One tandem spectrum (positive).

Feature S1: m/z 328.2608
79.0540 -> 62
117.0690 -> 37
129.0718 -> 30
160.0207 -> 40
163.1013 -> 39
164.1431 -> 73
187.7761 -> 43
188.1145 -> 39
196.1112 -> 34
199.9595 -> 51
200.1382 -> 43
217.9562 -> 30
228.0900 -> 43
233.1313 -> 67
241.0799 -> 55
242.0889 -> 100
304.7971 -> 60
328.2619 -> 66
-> The ion is C20H35NNaO+. This ion alone may not settle the call. Some main peaks are unassigned, so the spectrum may be mixed. tR 9.8 min. CE 15.

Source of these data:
Acquired on: Waters SYNAPT G2-S
